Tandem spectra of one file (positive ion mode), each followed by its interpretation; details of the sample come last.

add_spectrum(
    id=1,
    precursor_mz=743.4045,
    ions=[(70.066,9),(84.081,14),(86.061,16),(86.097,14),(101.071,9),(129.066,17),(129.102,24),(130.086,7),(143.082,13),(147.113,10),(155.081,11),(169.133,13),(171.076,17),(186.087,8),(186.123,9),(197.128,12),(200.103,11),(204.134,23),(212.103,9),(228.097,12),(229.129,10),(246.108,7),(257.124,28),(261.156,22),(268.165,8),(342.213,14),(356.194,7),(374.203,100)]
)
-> Low-mass fragments fit 171.076 C7H11N2O3+, 169.133 C9H17N2O+, 155.081 C7H11N2O2+, 147.113 C6H15N2O2+, 143.082 C6H11N2O2+, 130.086 C6H12NO2+, 129.102 C6H13N2O+, 129.066 C5H9N2O2+, 101.071 C4H9N2O+, 86.097 C5H12N+, 86.061 C4H8NO+, 84.081 C5H10N+. Energy setting: 35.

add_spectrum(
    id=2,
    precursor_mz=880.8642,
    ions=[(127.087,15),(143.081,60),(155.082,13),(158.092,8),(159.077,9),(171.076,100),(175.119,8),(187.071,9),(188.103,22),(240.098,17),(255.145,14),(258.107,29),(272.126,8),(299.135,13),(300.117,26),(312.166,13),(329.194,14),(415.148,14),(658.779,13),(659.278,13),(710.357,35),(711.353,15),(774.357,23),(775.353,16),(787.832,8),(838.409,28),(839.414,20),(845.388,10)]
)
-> Low-mass fragments fit 171.076 C7H11N2O3+, 159.077 C6H11N2O3+, 158.092 C6H12N3O2+, 155.082 C7H11N2O2+, 143.081 C6H11N2O2+, 127.087 C6H11N2O+. Energy setting: 35.

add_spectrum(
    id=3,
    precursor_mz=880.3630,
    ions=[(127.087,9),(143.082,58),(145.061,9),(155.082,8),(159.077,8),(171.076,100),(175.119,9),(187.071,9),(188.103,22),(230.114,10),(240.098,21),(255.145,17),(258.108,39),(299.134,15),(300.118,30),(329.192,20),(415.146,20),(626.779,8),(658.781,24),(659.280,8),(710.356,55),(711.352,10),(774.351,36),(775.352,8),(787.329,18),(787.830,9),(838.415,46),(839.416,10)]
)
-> Low-mass fragments fit 171.076 C7H11N2O3+, 159.077 C6H11N2O3+, 155.082 C7H11N2O2+, 145.061 C5H9N2O3+, 143.082 C6H11N2O2+, 127.087 C6H11N2O+. Energy setting: 35.

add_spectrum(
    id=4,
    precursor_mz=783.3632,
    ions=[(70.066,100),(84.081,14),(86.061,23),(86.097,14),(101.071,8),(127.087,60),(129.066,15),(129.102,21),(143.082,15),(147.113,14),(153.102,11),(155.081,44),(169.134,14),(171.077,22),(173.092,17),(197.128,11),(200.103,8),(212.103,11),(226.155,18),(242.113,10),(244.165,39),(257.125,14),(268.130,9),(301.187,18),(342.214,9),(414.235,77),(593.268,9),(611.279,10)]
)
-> Low-mass fragments fit 173.092 C7H13N2O3+, 171.077 C7H11N2O3+, 169.134 C9H17N2O+, 155.081 C7H11N2O2+, 153.102 C8H13N2O+, 147.113 C6H15N2O2+, 143.082 C6H11N2O2+, 129.102 C6H13N2O+, 129.066 C5H9N2O2+, 127.087 C6H11N2O+, 101.071 C4H9N2O+, 86.061 C4H8NO+. Energy setting: 35.

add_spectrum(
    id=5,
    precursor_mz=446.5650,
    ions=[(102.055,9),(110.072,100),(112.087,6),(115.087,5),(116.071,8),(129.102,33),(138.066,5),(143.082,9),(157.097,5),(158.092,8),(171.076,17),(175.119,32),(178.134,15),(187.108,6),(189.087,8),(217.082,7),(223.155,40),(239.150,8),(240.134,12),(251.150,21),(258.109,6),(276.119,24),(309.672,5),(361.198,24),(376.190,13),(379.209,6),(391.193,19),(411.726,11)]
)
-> Low-mass fragments fit 171.076 C7H11N2O3+, 158.092 C6H12N3O2+, 143.082 C6H11N2O2+, 129.102 C6H13N2O+, 116.071 C5H10NO2+, 115.087 C5H11N2O+, 112.087 C5H10N3+, 110.072 C5H8N3+, 102.055 C4H8NO2+. Commonly read as 110.072 (histidine immonium), though other structures fit. Energy setting: 35.

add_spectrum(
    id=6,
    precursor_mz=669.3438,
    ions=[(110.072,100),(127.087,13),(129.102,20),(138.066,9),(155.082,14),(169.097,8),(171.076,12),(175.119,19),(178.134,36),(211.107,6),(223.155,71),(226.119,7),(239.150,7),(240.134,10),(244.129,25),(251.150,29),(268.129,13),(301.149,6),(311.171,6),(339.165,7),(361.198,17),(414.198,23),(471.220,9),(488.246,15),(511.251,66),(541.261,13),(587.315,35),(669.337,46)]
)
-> Low-mass fragments fit 171.076 C7H11N2O3+, 155.082 C7H11N2O2+, 138.066 C6H8N3O+, 129.102 C6H13N2O+, 127.087 C6H11N2O+, 110.072 C5H8N3+. Commonly read as 110.072 (histidine immonium), though other structures fit. Energy setting: 35.

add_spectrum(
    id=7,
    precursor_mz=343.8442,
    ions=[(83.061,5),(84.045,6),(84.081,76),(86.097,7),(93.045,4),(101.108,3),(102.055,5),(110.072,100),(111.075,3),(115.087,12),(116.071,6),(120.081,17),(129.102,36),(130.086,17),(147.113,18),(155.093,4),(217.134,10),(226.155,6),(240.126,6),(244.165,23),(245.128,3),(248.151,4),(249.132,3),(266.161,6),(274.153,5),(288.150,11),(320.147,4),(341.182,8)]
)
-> Low-mass fragments fit 130.086 C6H12NO2+, 129.102 C6H13N2O+, 120.081 C8H10N+, 116.071 C5H10NO2+, 115.087 C5H11N2O+, 110.072 C5H8N3+, 86.097 C5H12N+, 84.081 C5H10N+, 83.061 C4H7N2+. Commonly read as 120.081 (phenylalanine immonium), 110.072 (histidine immonium), 84.081 (lysine or pipecolate immonium), though other structures fit. Energy setting: 35.

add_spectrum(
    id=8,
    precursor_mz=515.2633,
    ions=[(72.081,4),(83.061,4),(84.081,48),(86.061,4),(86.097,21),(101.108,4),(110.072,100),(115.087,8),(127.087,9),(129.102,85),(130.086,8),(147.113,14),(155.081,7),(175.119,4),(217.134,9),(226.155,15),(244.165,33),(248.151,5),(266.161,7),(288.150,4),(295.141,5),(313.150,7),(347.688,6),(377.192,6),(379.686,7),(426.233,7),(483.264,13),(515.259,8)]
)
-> Low-mass fragments fit 147.113 C6H15N2O2+, 130.086 C6H12NO2+, 129.102 C6H13N2O+, 127.087 C6H11N2O+, 115.087 C5H11N2O+, 110.072 C5H8N3+, 86.097 C5H12N+, 84.081 C5H10N+. Commonly read as 110.072 (histidine immonium), 86.097 (leucine or isoleucine immonium), 84.081 (lysine or pipecolate immonium), though other structures fit. Energy setting: 35.

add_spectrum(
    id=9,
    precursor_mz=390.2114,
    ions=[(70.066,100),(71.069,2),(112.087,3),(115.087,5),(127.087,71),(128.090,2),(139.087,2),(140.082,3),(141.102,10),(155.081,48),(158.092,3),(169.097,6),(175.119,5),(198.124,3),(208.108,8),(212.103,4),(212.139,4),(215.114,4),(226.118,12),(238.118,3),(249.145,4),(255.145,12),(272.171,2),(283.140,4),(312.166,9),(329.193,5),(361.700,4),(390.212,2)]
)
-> Low-mass fragments fit 155.081 C7H11N2O2+, 141.102 C7H13N2O+, 127.087 C6H11N2O+, 115.087 C5H11N2O+. Energy setting: 35.

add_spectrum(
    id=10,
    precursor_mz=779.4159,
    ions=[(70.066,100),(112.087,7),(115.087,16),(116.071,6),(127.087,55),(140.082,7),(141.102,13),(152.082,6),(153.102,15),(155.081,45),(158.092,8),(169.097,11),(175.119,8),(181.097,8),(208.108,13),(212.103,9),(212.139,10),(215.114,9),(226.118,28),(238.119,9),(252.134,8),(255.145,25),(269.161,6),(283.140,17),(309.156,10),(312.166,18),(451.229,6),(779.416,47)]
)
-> Tentative composition C33H55N12O10+. Confidence 0.50. Energy setting: 35.
Chance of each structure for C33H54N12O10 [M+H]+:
- 0.10 CC(NC(=O)C1CCCN1C(=O)CN)C(=O)NCC(=O)N1CCCC1C(=O)NC(C)C(=O)NCC(=O)N1CCCC1C(=O)NC(CCCN=C(N)N)C(=O)O (in silico)
- 0.90 other
Annotated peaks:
- 779.416: C33H55N12O10+ (precursor)
- 252.134: C12H18N3O3+
- 238.119: C11H16N3O3+
- 226.118: C10H16N3O3+
- 215.114: C8H15N4O3+
- 212.139: C10H18N3O2+
- 212.103: C9H14N3O3+
- 208.108: C10H14N3O2+
- 181.097: C9H13N2O2+
- 175.119: C6H15N4O2+
- 169.097: C8H13N2O2+
- 158.092: C6H12N3O2+
- 155.081: C7H11N2O2+
- 153.102: C8H13N2O+
- 152.082: C7H10N3O+
- 141.102: C7H13N2O+
- 140.082: C6H10N3O+
- 127.087: C6H11N2O+
- 116.071: C5H10NO2+
- 115.087: C5H11N2O+
- 112.087: C5H10N3+
- 70.066: C4H8N+

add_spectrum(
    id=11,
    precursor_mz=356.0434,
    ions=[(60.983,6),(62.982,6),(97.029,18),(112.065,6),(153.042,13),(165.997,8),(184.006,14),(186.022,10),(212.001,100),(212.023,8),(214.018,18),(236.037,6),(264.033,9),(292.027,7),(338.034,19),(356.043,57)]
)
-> Mass differences fit H2O to 338.034. Low-mass fragments fit 97.029 C5H5O2+. Energy setting: 35.

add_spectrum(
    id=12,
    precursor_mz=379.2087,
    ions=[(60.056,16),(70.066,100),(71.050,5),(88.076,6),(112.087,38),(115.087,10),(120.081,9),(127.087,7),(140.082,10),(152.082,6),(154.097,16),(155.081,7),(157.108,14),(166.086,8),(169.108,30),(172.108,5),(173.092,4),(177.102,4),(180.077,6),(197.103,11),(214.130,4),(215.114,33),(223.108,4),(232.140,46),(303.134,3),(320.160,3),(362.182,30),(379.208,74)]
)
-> Likely Arg-Gly-Phe, NC(N)=NCCCC(N)C(=O)NCC(=O)NC(Cc1ccccc1)C(=O)O or a close isomer (C17H26N6O4, [M+H]+). Class: Polypeptides. Confidence 0.70. Energy setting: 35.
Chance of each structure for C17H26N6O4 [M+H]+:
- 0.70 Arg-Gly-Phe, NC(N)=NCCCC(N)C(=O)NCC(=O)NC(Cc1ccccc1)C(=O)O
- 0.30 other
Annotated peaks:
- 379.208: C17H27N6O4+ (precursor)
- 362.182: C17H24N5O4+
- 232.140: C8H18N5O3+
- 215.114: C8H15N4O3+
- 214.130: C8H16N5O2+
- 197.103: C8H13N4O2+
- 180.077: C8H10N3O2+
- 172.108: C7H14N3O2+
- 169.108: C7H13N4O+
- 166.086: C9H12NO2+
- 157.108: C6H13N4O+
- 155.081: C7H11N2O2+
- 154.097: C7H12N3O+
- 152.082: C7H10N3O+
- 140.082: C6H10N3O+
- 127.087: C6H11N2O+
- 120.081: C8H10N+
- 115.087: C5H11N2O+
- 112.087: C5H10N3+
- 88.076: C4H10NO+
- 71.050: C4H7O+
- 70.066: C4H8N+

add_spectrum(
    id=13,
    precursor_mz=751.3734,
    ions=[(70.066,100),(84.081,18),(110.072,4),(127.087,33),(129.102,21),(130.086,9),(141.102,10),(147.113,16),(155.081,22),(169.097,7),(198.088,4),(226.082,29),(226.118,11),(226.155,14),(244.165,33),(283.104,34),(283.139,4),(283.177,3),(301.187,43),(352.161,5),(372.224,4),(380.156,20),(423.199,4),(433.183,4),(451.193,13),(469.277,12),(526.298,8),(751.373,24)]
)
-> C32H51N10O11+; most likely C32H50N10O11 as [M+H]+. No structure assigned. Confidence 0.71. Energy setting: 35.
Annotated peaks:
- 751.373: C32H51N10O11+ (precursor)
- 301.187: C13H25N4O4+
- 283.104: C11H15N4O5+
- 244.165: C11H22N3O3+
- 226.155: C11H20N3O2+
- 226.118: C10H16N3O3+
- 226.082: C9H12N3O4+
- 169.097: C8H13N2O2+
- 155.081: C7H11N2O2+
- 147.113: C6H15N2O2+
- 141.102: C7H13N2O+
- 130.086: C6H12NO2+
- 129.102: C6H13N2O+
- 127.087: C6H11N2O+
- 110.072: C5H8N3+
- 84.081: C5H10N+
- 70.066: C4H8N+

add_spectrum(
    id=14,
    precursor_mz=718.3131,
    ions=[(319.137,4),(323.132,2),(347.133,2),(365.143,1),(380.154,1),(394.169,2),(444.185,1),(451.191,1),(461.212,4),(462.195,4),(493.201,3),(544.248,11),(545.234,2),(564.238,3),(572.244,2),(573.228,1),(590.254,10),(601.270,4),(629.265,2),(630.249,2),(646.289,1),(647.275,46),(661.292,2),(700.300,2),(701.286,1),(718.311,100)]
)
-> C29H45N9NaO11+; most likely C29H45N9O11 as [M+Na]+. No structure assigned. Another ion of the same compound would help confirm this. Confidence 0.79. Energy setting: 35.
Annotated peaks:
- 718.311: C29H45N9NaO11+ (precursor)
- 647.275: C26H40N8NaO10+
- 630.249: C26H37N7NaO10+
- 629.265: C26H38N8NaO9+
- 601.270: C25H38N8NaO8+

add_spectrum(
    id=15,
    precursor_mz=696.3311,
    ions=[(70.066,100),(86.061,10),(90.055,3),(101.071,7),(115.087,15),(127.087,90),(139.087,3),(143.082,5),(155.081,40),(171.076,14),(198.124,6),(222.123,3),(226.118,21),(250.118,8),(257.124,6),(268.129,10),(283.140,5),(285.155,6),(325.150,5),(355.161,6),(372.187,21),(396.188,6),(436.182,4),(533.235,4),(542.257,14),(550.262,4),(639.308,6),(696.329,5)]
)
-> C29H46N9O11+; most likely C29H45N9O11 as [M+H]+. No structure assigned. Confidence 0.82. Energy setting: 35.
Chance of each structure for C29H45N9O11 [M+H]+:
- 0.21 CC(NC(=O)CNC(=O)C(CCC(N)=O)NC(=O)C1CCCN1C(=O)CNC(=O)C1CC(O)CN1C(=O)C1CCCN1C(=O)CN)C(=O)O (in silico)
- 0.79 other
Annotated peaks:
- 696.329: C29H46N9O11+ (precursor)
- 542.257: C22H36N7O9+
- 372.187: C14H30NO10+
- 268.129: C12H18N3O4+
- 250.118: C12H16N3O3+
- 226.118: C10H16N3O3+
- 198.124: C9H16N3O2+
- 171.076: C7H11N2O3+
- 155.081: C7H11N2O2+
- 143.082: C6H11N2O2+
- 127.087: C6H11N2O+
- 115.087: C5H11N2O+
- 101.071: C4H9N2O+
- 86.061: C4H8NO+
- 70.066: C4H8N+

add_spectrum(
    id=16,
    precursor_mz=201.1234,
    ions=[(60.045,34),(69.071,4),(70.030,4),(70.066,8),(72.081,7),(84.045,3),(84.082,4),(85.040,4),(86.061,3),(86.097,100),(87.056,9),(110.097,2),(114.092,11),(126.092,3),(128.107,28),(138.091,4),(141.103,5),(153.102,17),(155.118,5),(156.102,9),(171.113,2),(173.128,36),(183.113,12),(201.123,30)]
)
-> C9H17N2O3+; most likely C9H16N2O3 as [M+H]+. No structure assigned. Class: Carboxylic acids and derivatives. Confidence 0.90. Energy setting: 35.
Chance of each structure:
- 0.30 CC(C)CC1N=C(O)C(CO)N=C1O as [M+H]+
- 0.14 Cyclo-(Ile-Ser), CCC(C)C1NC(=O)C(CO)NC1=O as [M+H]+
- 0.05 Serylleucine, CC(C)CC(NC(=O)C(N)CO)C(=O)O as [M+H-H2O]+
- 0.51 other
Annotated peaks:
- 201.123: C9H17N2O3+ (precursor)
- 183.113: C9H15N2O2+
- 173.128: C8H17N2O2+
- 156.102: C8H14NO2+
- 155.118: C8H15N2O+
- 153.102: C8H13N2O+
- 141.103: C7H13N2O+
- 138.091: C8H12NO+
- 128.107: C7H14NO+
- 114.092: C6H12NO+
- 87.056: C3H7N2O+
- 86.097: C5H12N+
- 85.040: C3H5N2O+
- 72.081: C4H10N+
- 70.066: C4H8N+
- 70.030: C3H4NO+
- 60.045: C2H6NO+

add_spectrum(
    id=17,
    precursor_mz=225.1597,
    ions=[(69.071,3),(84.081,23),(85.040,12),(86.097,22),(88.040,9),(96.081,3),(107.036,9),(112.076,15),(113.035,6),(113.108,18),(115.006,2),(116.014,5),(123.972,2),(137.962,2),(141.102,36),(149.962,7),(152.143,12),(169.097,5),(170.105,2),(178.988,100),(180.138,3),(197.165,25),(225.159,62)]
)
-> Tentative composition C12H21N2O2+. Confidence 0.80. Energy setting: 35.
Annotated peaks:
- 225.159: C12H21N2O2+ (precursor)
- 197.165: C11H21N2O+
- 169.097: C8H13N2O2+
- 152.143: C10H18N+
- 141.102: C7H13N2O+
- 113.108: C6H13N2+
- 113.035: C4H5N2O2+
- 112.076: C6H10NO+
- 88.040: C3H6NO2+
- 86.097: C5H12N+
- 85.040: C3H5N2O+
- 84.081: C5H10N+

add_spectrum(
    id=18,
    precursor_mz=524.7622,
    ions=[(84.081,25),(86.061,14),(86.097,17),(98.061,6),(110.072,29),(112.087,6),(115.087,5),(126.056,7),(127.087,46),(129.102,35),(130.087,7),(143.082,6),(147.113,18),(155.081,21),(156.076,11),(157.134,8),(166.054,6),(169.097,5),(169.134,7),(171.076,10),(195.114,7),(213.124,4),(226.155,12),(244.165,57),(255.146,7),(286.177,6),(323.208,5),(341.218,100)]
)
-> Low-mass fragments fit 171.076 C7H11N2O3+, 169.134 C9H17N2O+, 157.134 C8H17N2O+, 155.081 C7H11N2O2+, 147.113 C6H15N2O2+, 143.082 C6H11N2O2+, 130.087 C6H12NO2+, 129.102 C6H13N2O+, 127.087 C6H11N2O+, 112.087 C5H10N3+, 110.072 C5H8N3+, 86.097 C5H12N+, 86.061 C4H8NO+, 84.081 C5H10N+. Commonly read as 110.072 (histidine immonium), 86.097 (leucine or isoleucine immonium), 84.081 (lysine or pipecolate immonium), though other structures fit. Energy setting: 35.

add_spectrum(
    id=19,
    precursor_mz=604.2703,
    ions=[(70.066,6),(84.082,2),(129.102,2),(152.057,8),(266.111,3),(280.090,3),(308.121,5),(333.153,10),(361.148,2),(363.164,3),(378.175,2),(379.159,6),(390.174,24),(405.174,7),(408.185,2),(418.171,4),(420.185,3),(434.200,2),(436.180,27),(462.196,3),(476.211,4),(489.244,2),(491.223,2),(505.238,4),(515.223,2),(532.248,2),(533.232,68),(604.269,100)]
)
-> C25H39N7NaO9+; most likely C25H39N7O9 as [M+Na]+. No structure assigned. Confidence 0.89. Energy setting: 35.
Annotated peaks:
- 604.269: C25H39N7NaO9+ (precursor)
- 533.232: C22H34N6NaO8+
- 505.238: C21H34N6NaO7+
- 476.211: C17H30N7O9+
- 418.171: C17H25N5NaO6+
- 266.111: C10H17N3NaO4+
- 152.057: C5H6N5O+
- 70.066: C4H8N+
